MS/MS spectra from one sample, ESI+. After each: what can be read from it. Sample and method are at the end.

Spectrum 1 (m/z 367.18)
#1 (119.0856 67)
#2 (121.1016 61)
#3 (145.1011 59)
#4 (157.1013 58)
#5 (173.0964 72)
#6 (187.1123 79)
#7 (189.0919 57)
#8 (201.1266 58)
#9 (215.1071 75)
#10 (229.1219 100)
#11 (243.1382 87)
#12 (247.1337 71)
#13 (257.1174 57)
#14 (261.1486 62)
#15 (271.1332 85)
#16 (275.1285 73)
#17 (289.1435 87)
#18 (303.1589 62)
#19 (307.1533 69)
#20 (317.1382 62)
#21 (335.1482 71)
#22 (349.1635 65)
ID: Likely calcium adduct ion: CaC18H31O5+. Observed at 7.9 min.

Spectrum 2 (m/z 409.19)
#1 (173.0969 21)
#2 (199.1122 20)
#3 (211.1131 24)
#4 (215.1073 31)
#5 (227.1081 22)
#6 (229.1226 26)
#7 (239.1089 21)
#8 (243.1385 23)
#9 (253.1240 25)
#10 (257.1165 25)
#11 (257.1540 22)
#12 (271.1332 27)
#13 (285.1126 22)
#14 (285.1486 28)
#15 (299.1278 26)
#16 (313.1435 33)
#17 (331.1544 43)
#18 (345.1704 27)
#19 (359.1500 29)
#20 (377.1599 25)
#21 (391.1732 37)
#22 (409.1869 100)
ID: Likely calcium adduct ion: CaC17H36NO5Cl+. Observed at 7.3 min.

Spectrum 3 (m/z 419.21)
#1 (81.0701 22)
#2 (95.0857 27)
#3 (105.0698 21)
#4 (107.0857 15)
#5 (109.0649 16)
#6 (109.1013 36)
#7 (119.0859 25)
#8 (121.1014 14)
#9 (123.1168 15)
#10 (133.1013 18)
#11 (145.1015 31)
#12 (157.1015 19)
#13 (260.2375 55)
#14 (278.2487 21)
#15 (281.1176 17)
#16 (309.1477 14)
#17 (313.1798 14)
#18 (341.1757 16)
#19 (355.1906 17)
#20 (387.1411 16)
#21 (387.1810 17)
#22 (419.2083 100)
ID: By mass alone: 123.1168 C9H15+, 121.1014 C9H13+, 119.0859 C9H11+, 109.1013 C8H13+, 109.0649 C7H9O+, 107.0857 C8H11+, 105.0698 C8H9+, 95.0857 C7H11+, 81.0701 C6H9+. No formula scored well. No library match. Observed at 8.4 min.

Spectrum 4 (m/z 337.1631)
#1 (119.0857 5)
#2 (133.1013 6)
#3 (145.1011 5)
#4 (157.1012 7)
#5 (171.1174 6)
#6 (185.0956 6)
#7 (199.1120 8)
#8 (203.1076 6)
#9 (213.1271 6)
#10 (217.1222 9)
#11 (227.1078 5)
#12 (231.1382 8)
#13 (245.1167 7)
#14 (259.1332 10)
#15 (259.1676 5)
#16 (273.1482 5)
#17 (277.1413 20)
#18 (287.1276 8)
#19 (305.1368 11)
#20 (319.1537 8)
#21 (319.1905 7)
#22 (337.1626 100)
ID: By mass alone: 119.0857 C9H11+. No formula scored well. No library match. Observed at 8.2 min.

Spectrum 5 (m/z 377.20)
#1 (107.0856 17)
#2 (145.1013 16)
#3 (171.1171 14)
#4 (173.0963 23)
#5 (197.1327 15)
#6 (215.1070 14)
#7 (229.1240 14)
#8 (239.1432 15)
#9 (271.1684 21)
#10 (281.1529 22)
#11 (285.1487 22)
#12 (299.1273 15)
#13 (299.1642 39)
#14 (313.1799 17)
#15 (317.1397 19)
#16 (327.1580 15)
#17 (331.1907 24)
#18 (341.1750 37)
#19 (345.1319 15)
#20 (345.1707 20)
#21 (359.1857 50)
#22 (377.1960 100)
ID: By mass alone: 107.0856 C8H11+. No formula scored well. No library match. Observed at 8.4 min.

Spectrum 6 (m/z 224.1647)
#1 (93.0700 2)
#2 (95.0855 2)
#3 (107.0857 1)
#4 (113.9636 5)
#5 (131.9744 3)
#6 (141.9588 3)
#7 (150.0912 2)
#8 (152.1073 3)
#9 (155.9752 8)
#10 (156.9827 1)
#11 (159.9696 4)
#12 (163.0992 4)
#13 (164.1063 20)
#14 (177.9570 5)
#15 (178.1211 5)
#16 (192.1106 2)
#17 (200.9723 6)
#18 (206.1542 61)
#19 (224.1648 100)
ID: By mass alone: 152.1073 C9H14NO+. No formula scored well. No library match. Observed at 8.0 min.

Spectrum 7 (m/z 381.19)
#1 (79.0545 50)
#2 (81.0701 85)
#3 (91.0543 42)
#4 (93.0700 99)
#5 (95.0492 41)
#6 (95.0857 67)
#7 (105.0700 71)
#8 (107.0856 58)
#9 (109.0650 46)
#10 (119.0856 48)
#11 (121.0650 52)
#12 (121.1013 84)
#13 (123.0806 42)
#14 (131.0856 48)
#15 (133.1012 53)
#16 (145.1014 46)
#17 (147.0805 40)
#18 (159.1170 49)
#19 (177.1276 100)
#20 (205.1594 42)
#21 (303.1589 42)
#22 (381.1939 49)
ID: By mass alone: 159.1170 C12H15+, 131.0856 C10H11+, 123.0806 C8H11O+, 121.1013 C9H13+, 121.0650 C8H9O+, 119.0856 C9H11+, 109.0650 C7H9O+, 107.0856 C8H11+, 105.0700 C8H9+, 95.0857 C7H11+, 95.0492 C6H7O+, 93.0700 C7H9+, 91.0543 C7H7+, 81.0701 C6H9+, 79.0545 C6H7+. Possible markers: 91.0543 (benzyl or tropylium). No formula scored well. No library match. Observed at 8.2 min.

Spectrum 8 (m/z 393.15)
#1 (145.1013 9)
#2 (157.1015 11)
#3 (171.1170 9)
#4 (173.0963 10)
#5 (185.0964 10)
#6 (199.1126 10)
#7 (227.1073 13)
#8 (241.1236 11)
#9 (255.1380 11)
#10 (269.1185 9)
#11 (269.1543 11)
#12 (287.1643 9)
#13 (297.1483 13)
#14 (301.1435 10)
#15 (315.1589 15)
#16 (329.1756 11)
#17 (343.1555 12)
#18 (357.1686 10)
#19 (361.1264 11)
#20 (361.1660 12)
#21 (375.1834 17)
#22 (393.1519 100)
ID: Likely calcium adduct ion: CaC15H31NO6S+. Observed at 7.4 min.

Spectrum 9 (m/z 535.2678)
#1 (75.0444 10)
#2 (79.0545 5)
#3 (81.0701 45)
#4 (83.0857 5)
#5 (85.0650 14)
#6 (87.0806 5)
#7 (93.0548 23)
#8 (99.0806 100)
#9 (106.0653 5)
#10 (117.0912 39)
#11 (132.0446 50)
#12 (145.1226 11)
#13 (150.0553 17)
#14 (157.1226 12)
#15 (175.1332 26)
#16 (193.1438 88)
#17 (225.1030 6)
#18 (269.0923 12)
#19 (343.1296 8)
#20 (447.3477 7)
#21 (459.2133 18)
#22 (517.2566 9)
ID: By mass alone: 157.1226 C9H17O2+, 145.1226 C8H17O2+, 117.0912 C6H13O2+, 99.0806 C6H11O+, 93.0548 C3H9O3+, 87.0806 C5H11O+, 85.0650 C5H9O+, 81.0701 C6H9+, 79.0545 C6H7+, 75.0444 C3H7O2+. No formula scored well. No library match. Observed at 7.3 min.

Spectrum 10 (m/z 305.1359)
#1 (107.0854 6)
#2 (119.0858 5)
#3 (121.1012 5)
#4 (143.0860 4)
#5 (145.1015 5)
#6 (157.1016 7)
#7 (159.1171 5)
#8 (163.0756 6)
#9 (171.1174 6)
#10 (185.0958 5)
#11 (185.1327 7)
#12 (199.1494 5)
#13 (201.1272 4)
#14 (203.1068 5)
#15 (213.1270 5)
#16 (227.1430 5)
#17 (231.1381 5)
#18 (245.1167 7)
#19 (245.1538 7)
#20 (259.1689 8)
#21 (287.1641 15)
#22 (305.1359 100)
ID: By mass alone: 159.1171 C12H15+, 143.0860 C11H11+, 121.1012 C9H13+, 119.0858 C9H11+, 107.0854 C8H11+. No formula scored well. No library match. Observed at 8.6 min.

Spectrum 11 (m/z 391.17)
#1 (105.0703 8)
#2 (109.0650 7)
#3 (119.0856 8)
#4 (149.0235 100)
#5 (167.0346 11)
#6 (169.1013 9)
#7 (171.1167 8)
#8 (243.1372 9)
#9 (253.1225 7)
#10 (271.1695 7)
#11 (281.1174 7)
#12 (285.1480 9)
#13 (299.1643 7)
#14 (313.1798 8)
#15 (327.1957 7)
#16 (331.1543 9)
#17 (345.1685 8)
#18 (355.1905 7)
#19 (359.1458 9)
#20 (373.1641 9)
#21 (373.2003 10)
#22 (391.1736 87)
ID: By mass alone: 169.1013 C13H13+, 119.0856 C9H11+, 109.0650 C7H9O+, 105.0703 C8H9+. No formula scored well. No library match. Observed at 8.3 min.

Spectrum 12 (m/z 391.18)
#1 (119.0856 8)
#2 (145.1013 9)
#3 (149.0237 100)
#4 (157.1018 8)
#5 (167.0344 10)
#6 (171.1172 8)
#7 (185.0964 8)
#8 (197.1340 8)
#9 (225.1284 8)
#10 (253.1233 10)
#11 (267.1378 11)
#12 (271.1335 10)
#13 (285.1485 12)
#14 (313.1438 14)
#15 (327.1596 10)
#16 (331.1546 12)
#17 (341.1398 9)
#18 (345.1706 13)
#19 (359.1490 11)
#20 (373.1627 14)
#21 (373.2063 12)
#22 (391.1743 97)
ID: By mass alone: 119.0856 C9H11+. No formula scored well. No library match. Observed at 7.4 min.

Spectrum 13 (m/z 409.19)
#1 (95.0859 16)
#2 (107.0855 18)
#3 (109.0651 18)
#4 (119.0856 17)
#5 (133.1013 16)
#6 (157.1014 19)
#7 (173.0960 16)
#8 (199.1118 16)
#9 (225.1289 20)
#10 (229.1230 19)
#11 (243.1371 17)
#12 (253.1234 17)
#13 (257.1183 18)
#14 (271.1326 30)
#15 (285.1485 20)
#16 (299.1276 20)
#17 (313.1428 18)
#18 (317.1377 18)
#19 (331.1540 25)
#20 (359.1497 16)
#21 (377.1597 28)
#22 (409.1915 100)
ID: Likely calcium adduct ion: CaC17H36NO5Cl+. Observed at 8.0 min.

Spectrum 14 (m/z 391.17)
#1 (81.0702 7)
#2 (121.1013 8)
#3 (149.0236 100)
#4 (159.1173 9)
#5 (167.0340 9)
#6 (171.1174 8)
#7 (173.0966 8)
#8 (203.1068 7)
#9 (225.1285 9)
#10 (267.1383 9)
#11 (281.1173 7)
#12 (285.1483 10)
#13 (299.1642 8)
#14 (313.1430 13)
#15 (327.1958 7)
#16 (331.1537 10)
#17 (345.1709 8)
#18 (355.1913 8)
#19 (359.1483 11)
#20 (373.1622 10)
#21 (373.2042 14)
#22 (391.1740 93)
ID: By mass alone: 159.1173 C12H15+, 121.1013 C9H13+, 81.0702 C6H9+. No formula scored well. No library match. Observed at 7.7 min.

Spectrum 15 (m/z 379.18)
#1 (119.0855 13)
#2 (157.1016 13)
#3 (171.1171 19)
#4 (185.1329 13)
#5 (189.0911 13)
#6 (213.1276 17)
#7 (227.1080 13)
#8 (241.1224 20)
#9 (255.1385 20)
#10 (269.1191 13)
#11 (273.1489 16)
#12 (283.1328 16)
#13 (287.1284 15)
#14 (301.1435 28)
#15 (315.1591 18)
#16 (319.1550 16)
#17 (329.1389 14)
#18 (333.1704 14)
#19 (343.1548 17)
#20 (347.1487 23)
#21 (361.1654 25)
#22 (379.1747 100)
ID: Likely calcium adduct ion: CaC16H34NO4Cl+. Observed at 7.4 min.

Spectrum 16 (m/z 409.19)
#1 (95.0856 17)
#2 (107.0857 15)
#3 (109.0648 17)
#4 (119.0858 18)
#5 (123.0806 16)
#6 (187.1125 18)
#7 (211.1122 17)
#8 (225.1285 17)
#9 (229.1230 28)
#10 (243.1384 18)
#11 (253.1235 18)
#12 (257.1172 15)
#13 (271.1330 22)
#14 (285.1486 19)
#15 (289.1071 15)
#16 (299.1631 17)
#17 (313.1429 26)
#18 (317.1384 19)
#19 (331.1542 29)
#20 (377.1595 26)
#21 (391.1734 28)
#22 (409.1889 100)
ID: Likely calcium adduct ion: CaC17H36NO5Cl+. This scan alone may not settle the call. Observed at 7.8 min.

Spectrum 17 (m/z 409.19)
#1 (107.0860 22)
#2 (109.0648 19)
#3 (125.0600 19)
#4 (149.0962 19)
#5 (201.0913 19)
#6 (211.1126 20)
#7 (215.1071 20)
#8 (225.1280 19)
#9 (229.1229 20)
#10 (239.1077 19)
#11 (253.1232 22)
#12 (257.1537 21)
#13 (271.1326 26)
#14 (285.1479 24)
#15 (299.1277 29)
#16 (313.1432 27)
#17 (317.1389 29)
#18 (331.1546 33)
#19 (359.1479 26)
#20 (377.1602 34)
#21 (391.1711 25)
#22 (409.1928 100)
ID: Likely calcium adduct ion: CaC17H36NO5Cl+. Observed at 7.9 min.

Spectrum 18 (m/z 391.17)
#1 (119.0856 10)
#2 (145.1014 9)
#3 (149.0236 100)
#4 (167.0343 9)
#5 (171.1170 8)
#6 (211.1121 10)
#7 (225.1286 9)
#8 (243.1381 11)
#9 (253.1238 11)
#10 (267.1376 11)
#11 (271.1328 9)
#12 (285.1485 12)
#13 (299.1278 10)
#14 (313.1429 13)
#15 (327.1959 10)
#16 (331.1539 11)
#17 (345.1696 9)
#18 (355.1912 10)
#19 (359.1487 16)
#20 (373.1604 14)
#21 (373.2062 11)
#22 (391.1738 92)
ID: By mass alone: 119.0856 C9H11+. No formula scored well. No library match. Observed at 7.8 min.

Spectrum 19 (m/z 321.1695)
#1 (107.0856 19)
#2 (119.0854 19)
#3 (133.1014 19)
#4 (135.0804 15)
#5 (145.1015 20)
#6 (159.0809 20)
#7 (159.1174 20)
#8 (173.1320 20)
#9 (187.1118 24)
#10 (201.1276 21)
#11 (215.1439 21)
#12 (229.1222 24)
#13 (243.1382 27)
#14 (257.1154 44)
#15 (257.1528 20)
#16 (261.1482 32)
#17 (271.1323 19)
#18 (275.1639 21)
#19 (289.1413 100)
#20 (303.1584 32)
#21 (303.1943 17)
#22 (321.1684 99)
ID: By mass alone: 173.1320 C13H17+, 159.1174 C12H15+, 135.0804 C9H11O+, 119.0854 C9H11+, 107.0856 C8H11+. No formula scored well. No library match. Observed at 8.6 min.

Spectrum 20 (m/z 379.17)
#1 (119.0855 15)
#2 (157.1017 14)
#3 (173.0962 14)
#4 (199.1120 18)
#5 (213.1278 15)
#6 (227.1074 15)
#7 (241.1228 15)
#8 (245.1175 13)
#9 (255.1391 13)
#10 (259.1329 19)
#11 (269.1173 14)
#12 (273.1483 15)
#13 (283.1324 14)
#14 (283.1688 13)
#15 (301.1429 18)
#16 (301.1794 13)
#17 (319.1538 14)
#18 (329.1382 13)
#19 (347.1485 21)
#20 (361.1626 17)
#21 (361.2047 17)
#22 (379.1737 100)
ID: Likely calcium adduct ion: CaC15H33NO5S+. Observed at 8.2 min.

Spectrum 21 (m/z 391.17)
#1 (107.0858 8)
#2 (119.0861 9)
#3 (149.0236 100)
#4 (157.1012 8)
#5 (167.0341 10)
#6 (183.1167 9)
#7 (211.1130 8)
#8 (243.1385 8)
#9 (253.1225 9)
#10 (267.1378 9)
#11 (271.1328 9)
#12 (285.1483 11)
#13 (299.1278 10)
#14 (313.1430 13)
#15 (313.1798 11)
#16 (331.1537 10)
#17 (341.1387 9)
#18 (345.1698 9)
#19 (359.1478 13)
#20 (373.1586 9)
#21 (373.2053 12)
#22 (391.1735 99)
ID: By mass alone: 119.0861 C9H11+, 107.0858 C8H11+. No formula scored well. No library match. Observed at 8.1 min.

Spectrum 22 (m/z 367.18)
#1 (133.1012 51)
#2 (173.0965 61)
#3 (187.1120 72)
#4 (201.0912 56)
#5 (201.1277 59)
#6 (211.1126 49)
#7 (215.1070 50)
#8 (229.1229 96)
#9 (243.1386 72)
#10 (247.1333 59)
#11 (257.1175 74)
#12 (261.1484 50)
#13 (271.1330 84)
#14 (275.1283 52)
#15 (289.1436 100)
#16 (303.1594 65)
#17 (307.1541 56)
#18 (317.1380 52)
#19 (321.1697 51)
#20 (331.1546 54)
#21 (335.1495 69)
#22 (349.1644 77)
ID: Likely calcium adduct ion: CaC18H31O5+. Observed at 7.4 min.

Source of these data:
Source given for the study: environmental samples
Acquired on: Q Exactive
Run details: extract: PPL solid-phase extraction, methanol elution; material: seawater dissolved organic matter; method: C18 reverse phase, positive ESI, Q Exactive; latitude and longitude as deposited: 34.85 N, 121.49 W
Title: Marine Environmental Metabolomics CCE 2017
